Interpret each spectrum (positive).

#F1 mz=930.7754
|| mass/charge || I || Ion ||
|| 65.0386 || 8.7 || C5H5+ ||
|| 67.0544 || 100.0 || C5H7+ ||
|| 69.0700 || 41.8 || C5H9+ ||
|| 71.0855 || 8.6 || C5H11+ ||
|| 79.0543 || 52.2 || C6H7+ ||
|| 81.0699 || 92.3 || C6H9+ ||
|| 83.0490 || 6.6 || C5H7O+ ||
|| 83.0856 || 21.8 || C6H11+ ||
|| 91.0542 || 39.7 || C7H7+ ||
|| 93.0699 || 55.1 || C7H9+ ||
|| 95.0492 || 14.4 || C6H7O+ ||
|| 95.0856 || 67.2 || C7H11+ ||
|| 97.1012 || 10.6 || C7H13+ ||
|| 105.0700 || 25.3 || C8H9+ ||
|| 107.0855 || 26.3 || C8H11+ ||
|| 109.1013 || 23.4 || C8H13+ ||
|| 119.0855 || 19.4 || C9H11+ ||
|| 121.1012 || 26.8 || C9H13+ ||
|| 123.1168 || 11.9 || C9H15+ ||
|| 131.0856 || 11.1 || C10H11+ ||
|| 133.1013 || 14.9 || C10H13+ ||
|| 135.1169 || 12.4 || C10H15+ ||
|| 145.1013 || 8.1 || C11H13+ ||
|| 147.1173 || 12.2 || C11H15+ ||
|| 149.1323 || 11.0 || C11H17+ ||
|| 151.1118 || 7.4 || C10H15O+ ||
|| 161.1326 || 8.7 || C12H17+ ||
|| 163.1484 || 6.5 || C12H19+ ||
|| 261.2204 || 7.6 || C18H29O+ ||
|| 277.2163 || 18.7 || C18H29O2+ ||
|| 339.2893 || 7.7 || C21H39O3+ ||
|| 597.4893 || 13.0 || C39H65O4+ ||
|| 599.5051 || 13.7 || C39H67O4+ ||
|| 601.5192 || 35.6 || C39H69O4+ ||
|| 613.4802 || 20.5 ||  ||
|| 615.4977 || 17.7 || C39H67O5+ ||
Annotation: C57H104NO8+; most likely C57H100O8 as [M+NH4]+. No structure assigned. Estimated probability 0.85. Elutes at 326 s.

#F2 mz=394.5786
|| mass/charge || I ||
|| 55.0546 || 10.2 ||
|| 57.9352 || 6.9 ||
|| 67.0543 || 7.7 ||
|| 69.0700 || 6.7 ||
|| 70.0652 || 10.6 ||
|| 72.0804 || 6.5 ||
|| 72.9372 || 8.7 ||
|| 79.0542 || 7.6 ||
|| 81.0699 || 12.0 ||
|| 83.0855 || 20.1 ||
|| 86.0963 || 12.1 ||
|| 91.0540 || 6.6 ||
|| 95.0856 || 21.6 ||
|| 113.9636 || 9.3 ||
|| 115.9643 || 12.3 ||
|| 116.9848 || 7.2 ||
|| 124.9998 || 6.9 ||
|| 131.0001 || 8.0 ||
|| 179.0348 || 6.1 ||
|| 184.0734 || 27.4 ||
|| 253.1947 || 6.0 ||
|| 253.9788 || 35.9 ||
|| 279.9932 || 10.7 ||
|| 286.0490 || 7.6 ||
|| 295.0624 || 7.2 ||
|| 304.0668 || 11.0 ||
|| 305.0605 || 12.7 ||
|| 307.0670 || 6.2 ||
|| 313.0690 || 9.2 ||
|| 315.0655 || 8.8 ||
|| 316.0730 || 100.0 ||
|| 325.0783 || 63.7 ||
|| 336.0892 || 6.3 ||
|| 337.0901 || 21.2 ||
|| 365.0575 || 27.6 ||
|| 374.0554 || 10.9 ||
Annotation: By mass alone: 95.0856 C7H11+, 91.0540 C7H7+, 86.0963 C5H12N+, 83.0855 C6H11+, 81.0699 C6H9+, 79.0542 C6H7+, 72.0804 C4H10N+, 70.0652 C4H8N+, 69.0700 C5H9+, 67.0543 C5H7+, 55.0546 C4H7+. Elutes at 352 s.

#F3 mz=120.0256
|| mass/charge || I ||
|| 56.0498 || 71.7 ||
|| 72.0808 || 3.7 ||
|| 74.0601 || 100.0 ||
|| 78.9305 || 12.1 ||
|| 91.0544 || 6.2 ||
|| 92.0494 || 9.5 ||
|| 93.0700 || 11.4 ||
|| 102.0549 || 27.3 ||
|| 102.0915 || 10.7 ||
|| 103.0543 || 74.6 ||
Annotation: Not annotated. Elutes at 354 s.

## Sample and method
Sample origin: Mus musculus
Instrument: Q Exactive
Method: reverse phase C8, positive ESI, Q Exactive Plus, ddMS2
Material: large intestine tissue
Setting: 7.5 cm from anus
Treatment: uninfected control
Health: healthy
Time: 12 days post infection
Dataset: Mice GIMap Large-Intestine Positive
